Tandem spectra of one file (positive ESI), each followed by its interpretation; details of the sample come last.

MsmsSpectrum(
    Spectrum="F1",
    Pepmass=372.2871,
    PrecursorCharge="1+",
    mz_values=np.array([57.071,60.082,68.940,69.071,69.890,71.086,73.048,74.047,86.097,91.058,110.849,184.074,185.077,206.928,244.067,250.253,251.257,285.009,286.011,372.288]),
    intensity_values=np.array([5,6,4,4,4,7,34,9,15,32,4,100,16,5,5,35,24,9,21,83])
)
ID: By mass alone: 86.097 C5H12N+, 60.082 C3H10N+. Retention 1068 s.

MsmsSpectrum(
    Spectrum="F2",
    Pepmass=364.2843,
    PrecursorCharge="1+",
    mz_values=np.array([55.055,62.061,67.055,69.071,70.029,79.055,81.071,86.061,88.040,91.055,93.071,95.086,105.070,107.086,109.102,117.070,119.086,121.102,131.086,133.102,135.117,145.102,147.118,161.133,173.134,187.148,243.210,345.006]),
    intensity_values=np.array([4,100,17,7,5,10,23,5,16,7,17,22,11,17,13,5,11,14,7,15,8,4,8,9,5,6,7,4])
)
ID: C22H38NO3+; most likely C22H37NO3 as [M+H]+. No structure assigned. Estimated probability 0.78. Retention 943 s.
Peak formulas, by exact mass: 55.055 C4H7+ | 62.061 C2H8NO+ | 67.055 C5H7+ | 69.071 C5H9+ | 70.029 C3H4NO+ | 79.055 C6H7+ | 81.071 C6H9+ | 86.061 C4H8NO+ | 88.040 C3H6NO2+ | 91.055 C7H7+ | 93.071 C7H9+ | 95.086 C7H11+ | 105.070 C8H9+ | 107.086 C8H11+ | 109.102 C8H13+ | 117.070 C9H9+ | 119.086 C9H11+ | 121.102 C9H13+ | 131.086 C10H11+ | 133.102 C10H13+ | 135.117 C10H15+ | 145.102 C11H13+ | 147.118 C11H15+ | 161.133 C12H17+ | 173.134 C13H17+ | 187.148 C14H19+

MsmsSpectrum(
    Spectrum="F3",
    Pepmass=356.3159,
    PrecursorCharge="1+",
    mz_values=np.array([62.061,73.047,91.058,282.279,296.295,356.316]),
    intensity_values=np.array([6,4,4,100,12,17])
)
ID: Composition C21H42NO3+; not identified further. Retention 935 s.

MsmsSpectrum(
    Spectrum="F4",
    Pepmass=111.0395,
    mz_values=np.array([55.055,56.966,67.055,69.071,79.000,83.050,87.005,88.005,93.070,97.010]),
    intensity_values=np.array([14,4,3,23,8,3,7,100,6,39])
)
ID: Not annotated. Retention 1068 s.

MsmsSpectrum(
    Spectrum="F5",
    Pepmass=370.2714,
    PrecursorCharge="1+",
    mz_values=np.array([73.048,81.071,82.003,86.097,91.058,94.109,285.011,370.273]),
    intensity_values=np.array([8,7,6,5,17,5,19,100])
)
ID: Composition C22H37NNaO2+; not identified further. This ion alone may not settle the call. Retention 1060 s.

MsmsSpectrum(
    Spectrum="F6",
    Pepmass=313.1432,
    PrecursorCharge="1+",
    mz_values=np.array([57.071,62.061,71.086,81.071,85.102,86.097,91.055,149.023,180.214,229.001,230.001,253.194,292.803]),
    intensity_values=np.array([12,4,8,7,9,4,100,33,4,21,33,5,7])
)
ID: Likely Benzyl butyl phthalate, CCCCOC(=O)c1ccccc1C(=O)OCc1ccccc1 or a close isomer (C19H20O4, [M+H]+). Class: Benzene and substituted derivatives. Estimated probability 0.88. Retention 991 s.
Chance of each structure for C19H20O4 [M+H]+: 0.88 Benzyl butyl phthalate, CCCCOC(=O)c1ccccc1C(=O)OCc1ccccc1 | 0.12 none of these
Peak formulas, by exact mass: 57.071 C4H9+ | 71.086 C5H11+ | 81.071 C6H9+ | 85.102 C6H13+ | 91.055 C7H7+ | 149.023 C8H5O3+

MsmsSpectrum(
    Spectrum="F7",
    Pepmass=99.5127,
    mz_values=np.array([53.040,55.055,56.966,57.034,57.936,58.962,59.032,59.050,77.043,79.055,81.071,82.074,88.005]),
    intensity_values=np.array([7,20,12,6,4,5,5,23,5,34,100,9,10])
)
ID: No annotation. Retention 946 s.

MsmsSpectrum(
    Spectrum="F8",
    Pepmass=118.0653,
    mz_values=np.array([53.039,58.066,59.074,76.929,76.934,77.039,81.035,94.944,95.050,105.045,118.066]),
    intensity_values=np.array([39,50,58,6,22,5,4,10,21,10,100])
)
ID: Composition C8H8N+; not identified further. Retention 991 s.

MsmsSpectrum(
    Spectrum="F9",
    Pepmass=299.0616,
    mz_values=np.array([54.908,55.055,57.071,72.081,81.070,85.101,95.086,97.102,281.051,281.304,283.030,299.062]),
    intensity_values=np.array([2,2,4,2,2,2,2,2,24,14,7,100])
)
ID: Tentative composition C12H16N2O3PS+. Retention 975 s.

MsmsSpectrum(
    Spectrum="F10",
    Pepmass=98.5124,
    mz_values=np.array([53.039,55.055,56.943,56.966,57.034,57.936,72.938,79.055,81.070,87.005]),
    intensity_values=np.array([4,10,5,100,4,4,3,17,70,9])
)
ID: Unknown. Retention 1035 s.

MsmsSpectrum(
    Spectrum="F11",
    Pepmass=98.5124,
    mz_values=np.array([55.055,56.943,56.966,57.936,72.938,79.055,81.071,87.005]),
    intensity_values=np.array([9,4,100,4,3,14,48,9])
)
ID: Not annotated. Retention 961 s.

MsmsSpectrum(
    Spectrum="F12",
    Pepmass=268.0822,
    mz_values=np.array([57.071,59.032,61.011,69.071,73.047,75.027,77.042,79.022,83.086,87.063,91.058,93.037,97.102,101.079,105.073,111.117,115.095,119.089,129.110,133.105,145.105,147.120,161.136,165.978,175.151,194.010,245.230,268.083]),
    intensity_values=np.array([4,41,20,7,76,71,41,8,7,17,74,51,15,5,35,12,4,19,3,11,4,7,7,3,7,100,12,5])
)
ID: By mass alone: 83.086 C6H11+, 69.071 C5H9+. Retention 1005 s.

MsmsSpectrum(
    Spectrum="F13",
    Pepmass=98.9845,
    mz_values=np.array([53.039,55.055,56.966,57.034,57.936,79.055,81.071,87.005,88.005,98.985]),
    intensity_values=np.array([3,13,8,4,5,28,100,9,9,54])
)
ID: Composition H4O4P+; not identified further. May be an in-source fragment. Some main peaks are unassigned, so the spectrum may be mixed. Retention 966 s.

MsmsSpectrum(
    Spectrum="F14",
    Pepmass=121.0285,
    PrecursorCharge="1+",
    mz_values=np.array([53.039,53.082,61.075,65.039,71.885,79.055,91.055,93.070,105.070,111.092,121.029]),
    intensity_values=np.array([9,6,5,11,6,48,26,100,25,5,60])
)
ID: Composition C7H5O2+; not identified further. Some main peaks are unassigned, so the spectrum may be mixed. Retention 999 s.

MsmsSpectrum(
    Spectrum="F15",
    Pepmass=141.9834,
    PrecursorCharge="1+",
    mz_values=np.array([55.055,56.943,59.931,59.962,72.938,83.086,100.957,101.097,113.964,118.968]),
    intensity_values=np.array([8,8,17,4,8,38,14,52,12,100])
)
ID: Reads as inorganic or metal-containing ion. Estimated probability 0.80. Retention 988 s.

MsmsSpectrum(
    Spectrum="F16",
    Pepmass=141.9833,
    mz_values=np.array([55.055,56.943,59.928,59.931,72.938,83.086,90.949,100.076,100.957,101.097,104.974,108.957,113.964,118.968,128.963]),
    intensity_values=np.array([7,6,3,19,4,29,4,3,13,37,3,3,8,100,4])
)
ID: Reads as inorganic or metal-containing ion. Estimated probability 0.80. Retention 1039 s.

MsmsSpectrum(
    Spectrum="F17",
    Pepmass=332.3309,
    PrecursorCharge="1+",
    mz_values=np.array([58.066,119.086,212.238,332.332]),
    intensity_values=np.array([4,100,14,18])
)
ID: Likely dodecyl-[(4-ethylphenyl)methyl]-dimethylazanium, CCCCCCCCCCCC[N+](C)(C)Cc1ccc(CC)cc1 or a close isomer (C23H42N, [M]+). Estimated probability 0.72. Retention 989 s.
Chance of each structure for C23H42N [M]+: 0.72 dodecyl-[(4-ethylphenyl)methyl]-dimethylazanium, CCCCCCCCCCCC[N+](C)(C)Cc1ccc(CC)cc1 | 0.28 none of these
Peak formulas, by exact mass: 58.066 C3H8N+ | 119.086 C9H11+ | 212.238 C14H30N+ | 332.332 C23H42N+ (precursor)

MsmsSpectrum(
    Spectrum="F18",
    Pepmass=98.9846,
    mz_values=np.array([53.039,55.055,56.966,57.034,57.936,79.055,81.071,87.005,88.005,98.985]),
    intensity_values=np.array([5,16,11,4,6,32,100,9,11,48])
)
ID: Tentative composition H4O4P+. May be an in-source fragment. Some main peaks are unassigned, so the spectrum may be mixed. Retention 994 s.

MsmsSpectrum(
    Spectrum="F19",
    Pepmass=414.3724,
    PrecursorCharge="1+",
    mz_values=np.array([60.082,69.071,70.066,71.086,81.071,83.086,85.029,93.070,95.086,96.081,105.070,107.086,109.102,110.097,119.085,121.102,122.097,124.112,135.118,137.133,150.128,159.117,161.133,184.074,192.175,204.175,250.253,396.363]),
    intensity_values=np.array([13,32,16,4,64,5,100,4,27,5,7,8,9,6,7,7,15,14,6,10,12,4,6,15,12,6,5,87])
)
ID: Losses from the precursor: H2O to 396.363. By mass alone: 161.133 C12H17+, 150.128 C10H16N+, 137.133 C10H17+, 135.118 C10H15+, 124.112 C8H14N+, 122.097 C8H12N+, 121.102 C9H13+, 110.097 C7H12N+, 109.102 C8H13+, 107.086 C8H11+, 105.070 C8H9+, 96.081 C6H10N+, 95.086 C7H11+, 85.029 C4H5O2+, 83.086 C6H11+, 81.071 C6H9+, 70.066 C4H8N+, 69.071 C5H9+. Commonly read as 85.029 (the acylcarnitine marker), 70.066 (proline immonium), though other structures fit. Retention 1039 s.

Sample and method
Species: Caenorhabditis elegans
MS platform: Q Exactive HF
Method: MS2 acquisition: top5
Genotype: glo-1 null mutant
Material: spent medium (exo-metabolome)
Title: Modular metabolite assembly in C. elegans depends on carboxylesterases and formation of lysosome-related organelles
Repository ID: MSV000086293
